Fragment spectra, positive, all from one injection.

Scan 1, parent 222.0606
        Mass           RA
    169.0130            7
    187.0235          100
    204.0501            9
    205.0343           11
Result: Precursor loses NH3 to 205.0343, H2O + NH3 to 187.0235. Fragments: 205.0343 C7H9O7+, 204.0501 C7H10NO6+, 187.0235 C7H7O6+, 169.0130 C7H5O5+. Likely formula C7H8O7 ([M+NH4]+, ion C7H12NO7+). Estimated probability 0.77. RT = 14.4 min Collision energy 35.

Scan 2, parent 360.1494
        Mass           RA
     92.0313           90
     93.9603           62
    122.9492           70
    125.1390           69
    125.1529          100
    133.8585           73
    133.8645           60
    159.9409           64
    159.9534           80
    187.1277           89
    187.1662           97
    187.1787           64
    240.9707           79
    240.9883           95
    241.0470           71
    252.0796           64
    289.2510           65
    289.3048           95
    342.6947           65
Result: Tentative composition C12H26NO11+. A better scan would help confirm this. Some main peaks are unassigned, so the spectrum may be mixed. RT = 14.6 min Collision energy 35.

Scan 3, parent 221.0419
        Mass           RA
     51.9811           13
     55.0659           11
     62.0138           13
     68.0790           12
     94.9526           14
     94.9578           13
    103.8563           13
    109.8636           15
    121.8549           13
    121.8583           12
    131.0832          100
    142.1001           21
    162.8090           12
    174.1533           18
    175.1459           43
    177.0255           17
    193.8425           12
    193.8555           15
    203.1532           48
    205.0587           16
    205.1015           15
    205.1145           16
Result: Ion formula C6H14KO6+; adduct and structure open. This ion alone may not settle the call. Some main peaks are unassigned, so the spectrum may be mixed. RT = 12.5 min Collision energy 35.

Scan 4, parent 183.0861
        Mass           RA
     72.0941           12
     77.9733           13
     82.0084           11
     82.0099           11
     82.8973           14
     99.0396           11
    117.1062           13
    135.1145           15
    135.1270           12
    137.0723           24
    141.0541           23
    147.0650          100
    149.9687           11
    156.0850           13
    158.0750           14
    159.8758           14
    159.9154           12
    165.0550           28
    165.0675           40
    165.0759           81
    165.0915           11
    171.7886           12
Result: Precursor loses H2O to 165.0759, 2 H2O to 147.0650. Main product ions: 165.0759 C6H13O5+, 147.0650 C6H11O4+. [M+H]+ of C6H14O6; a weak lead is Mannitol, OCC(O)C(O)C(O)C(O)CO or something close to it. Some main peaks are unassigned, so the spectrum may be mixed. RT = 13.9 min Collision energy 35.

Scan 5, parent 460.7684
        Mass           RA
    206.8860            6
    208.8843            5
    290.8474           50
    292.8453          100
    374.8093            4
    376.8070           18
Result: Likely inorganic or metal-containing ion. Estimated probability 0.80. RT = 11.4 min Collision energy 35.

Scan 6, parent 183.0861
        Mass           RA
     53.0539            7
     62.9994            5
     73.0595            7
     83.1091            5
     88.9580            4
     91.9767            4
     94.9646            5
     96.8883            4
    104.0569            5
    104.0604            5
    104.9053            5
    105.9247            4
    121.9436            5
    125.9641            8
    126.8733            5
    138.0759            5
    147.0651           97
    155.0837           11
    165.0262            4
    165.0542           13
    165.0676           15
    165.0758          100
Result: Precursor loses H2O to 165.0758, 2 H2O to 147.0651. Fragments: 165.0758 C6H13O5+, 147.0651 C6H11O4+. [M+H]+ of C6H14O6; a weak lead is Mannitol, OCC(O)C(O)C(O)C(O)CO or something close to it. Estimated probability 0.56. RT = 13.1 min Collision energy 35.
Structure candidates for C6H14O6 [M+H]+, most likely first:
- Mannitol, OCC(O)C(O)C(O)C(O)CO (0.56)
- 3-(hydroxymethyl)pentane-1,2,3,4,5-pentol, OCC(O)C(O)(CO)C(O)CO (0.04)
- other (0.40)

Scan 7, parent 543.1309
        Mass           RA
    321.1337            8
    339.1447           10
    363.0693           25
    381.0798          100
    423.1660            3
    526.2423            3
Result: Precursor loses C6H10O5 to 381.0798, C6H12O6 to 363.0693. Likely formula C21H28O15 ([M+Na]+, ion C21H28NaO15+). A better scan would help confirm this. Estimated probability 0.90. RT = 13.7 min Collision energy 35.

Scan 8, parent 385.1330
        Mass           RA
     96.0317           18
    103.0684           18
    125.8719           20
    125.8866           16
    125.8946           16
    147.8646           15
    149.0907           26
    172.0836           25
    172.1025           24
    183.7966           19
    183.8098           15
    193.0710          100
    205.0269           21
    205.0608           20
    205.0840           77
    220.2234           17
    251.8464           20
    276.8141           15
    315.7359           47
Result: Tentative composition C14H25O12+. A better scan would help confirm this. Some main peaks are unassigned, so the spectrum may be mixed. RT = 13.6 min Collision energy 35.

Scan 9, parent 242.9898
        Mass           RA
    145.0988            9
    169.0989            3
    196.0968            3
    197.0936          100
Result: Tentative composition C7H8KO7+. This ion alone may not settle the call. Some main peaks are unassigned, so the spectrum may be mixed. RT = 14.3 min Collision energy 35.

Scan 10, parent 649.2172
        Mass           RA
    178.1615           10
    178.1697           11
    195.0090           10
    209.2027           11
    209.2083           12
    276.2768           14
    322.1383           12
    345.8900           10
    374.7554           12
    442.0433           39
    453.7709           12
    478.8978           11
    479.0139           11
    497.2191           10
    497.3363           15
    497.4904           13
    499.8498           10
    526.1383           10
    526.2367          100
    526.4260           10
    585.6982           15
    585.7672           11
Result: Formula candidates: C37H33N2O9+ (score 0.08, explains 38%). RT = 13.3 min Collision energy 35.

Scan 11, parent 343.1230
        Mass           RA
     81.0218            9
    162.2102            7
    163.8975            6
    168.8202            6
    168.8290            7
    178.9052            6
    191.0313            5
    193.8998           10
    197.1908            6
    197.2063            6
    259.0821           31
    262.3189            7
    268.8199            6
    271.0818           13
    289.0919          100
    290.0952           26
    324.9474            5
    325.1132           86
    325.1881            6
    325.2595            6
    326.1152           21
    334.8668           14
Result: Precursor loses H2O to 325.1132, 3 H2O to 289.0919. Main product ions: 325.1132 C12H21O10+, 289.0919 C12H17O8+, 271.0818 C12H15O7+, 259.0821 C11H15O7+. Likely formula C12H22O11 ([M+H]+, ion C12H23O11+). Class: Organooxygen compounds. Estimated probability 0.78. RT = 13.2 min Collision energy 35.
Structure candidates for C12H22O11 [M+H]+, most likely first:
- O=CC(OC(C=O)C(O)C(O)C(O)CO)C(O)C(O)C(O)CO (0.45)
- O=C(C(O)C(O)C(O)C(O)CO)C1(CO)OC(CO)C(O)C1O (0.07)
- other (0.48)

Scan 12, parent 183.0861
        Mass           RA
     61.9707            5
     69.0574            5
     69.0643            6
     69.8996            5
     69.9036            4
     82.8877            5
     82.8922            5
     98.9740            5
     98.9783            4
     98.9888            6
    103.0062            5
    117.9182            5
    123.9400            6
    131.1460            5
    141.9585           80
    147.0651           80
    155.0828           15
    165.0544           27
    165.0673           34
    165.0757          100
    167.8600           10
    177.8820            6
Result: Precursor loses H2O to 165.0757, 2 H2O to 147.0651. Fragments: 165.0757 C6H13O5+, 147.0651 C6H11O4+. Likely Mannitol, OCC(O)C(O)C(O)C(O)CO or a close isomer (C6H14O6, [M+H]+). Estimated probability 0.76. RT = 14.5 min Collision energy 35.
Structure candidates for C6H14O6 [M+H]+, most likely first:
- Mannitol, OCC(O)C(O)C(O)C(O)CO (0.76)
- other (0.24)

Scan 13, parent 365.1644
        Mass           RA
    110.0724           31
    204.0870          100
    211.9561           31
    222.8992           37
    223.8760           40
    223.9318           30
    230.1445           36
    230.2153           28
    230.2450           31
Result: Tentative composition C12H29O12+. This ion alone may not settle the call. Some main peaks are unassigned, so the spectrum may be mixed. RT = 12.6 min Collision energy 35.

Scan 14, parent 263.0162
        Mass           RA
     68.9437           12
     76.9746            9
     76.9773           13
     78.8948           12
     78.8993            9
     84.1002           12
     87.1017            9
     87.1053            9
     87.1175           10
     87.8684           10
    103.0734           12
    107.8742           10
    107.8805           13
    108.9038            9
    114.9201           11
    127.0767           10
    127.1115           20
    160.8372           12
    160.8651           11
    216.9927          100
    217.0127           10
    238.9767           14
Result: No annotation. RT = 15.0 min Collision energy 35.

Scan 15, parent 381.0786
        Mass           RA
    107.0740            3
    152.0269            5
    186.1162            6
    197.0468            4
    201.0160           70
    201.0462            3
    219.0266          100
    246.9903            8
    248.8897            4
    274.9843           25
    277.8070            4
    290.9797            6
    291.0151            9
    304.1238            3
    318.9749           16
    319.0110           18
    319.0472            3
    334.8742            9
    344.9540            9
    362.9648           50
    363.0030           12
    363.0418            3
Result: Precursor loses C6H10O5 to 219.0266, C6H12O6 to 201.0160. Tentative composition C12H22KO11+. This ion alone may not settle the call. Estimated probability 0.63. RT = 15.5 min Collision energy 35.

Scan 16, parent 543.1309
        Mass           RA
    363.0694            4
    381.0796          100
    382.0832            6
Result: Precursor loses C6H10O5 to 381.0796. Fragments: 381.0796 C15H18NaO10+, 363.0694 C15H16NaO9+. Tentative composition C21H28NaO15+. Estimated probability 0.66. RT = 12.7 min Collision energy 35.

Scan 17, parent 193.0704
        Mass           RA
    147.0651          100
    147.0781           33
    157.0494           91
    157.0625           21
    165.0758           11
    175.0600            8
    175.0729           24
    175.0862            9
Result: Precursor loses CO to 165.0758, 2 H2O to 157.0494, CH2O2 to 147.0651. Tentative composition C7H13O6+. A better scan would help confirm this. Estimated probability 0.76. RT = 13.5 min Collision energy 35.

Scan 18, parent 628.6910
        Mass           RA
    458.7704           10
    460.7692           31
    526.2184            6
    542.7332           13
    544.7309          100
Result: Likely inorganic or metal-containing ion. Estimated probability 0.80. RT = 11.5 min Collision energy 35.

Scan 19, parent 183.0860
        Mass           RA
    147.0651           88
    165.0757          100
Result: Precursor loses H2O to 165.0757, 2 H2O to 147.0651. Peaks explained: 165.0757 C6H13O5+, 147.0651 C6H11O4+. [M+H]+ of C6H14O6; a weak lead is Mannitol, OCC(O)C(O)C(O)C(O)CO or something close to it. Estimated probability 0.63. RT = 12.3 min Collision energy 35.
Structure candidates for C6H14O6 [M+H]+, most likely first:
- Mannitol, OCC(O)C(O)C(O)C(O)CO (0.33)
- other (0.67)

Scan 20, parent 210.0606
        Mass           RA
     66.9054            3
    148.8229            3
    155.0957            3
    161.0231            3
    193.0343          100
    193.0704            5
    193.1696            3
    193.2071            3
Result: Precursor loses NH3 to 193.0343. Tentative composition C6H12NO7+. Estimated probability 0.64. RT = 15.3 min Collision energy 35.

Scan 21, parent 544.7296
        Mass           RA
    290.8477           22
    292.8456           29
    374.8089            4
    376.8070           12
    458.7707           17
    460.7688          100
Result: Likely inorganic or metal-containing ion. Estimated probability 0.80. RT = 11.4 min Collision energy 35.

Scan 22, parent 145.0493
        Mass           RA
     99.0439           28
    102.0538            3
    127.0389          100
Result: Precursor loses H2O to 127.0389, CH2O2 to 99.0439. Tentative composition C6H9O4+. The call may need more than this one scan. Estimated probability 0.84. RT = 15.2 min Collision energy 35.

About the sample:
Listed for the study as a whole: Petroselinum crispum, blank sample
Instrument: LTQ-FT (Thermo Fisher Scientific)
This injection: tissue: shoot; treatment: greenhouse grown, 15N labeled; organism: Petroselinum crispum; cultivar: Paramount
Title: LC-MS analysis of parsley
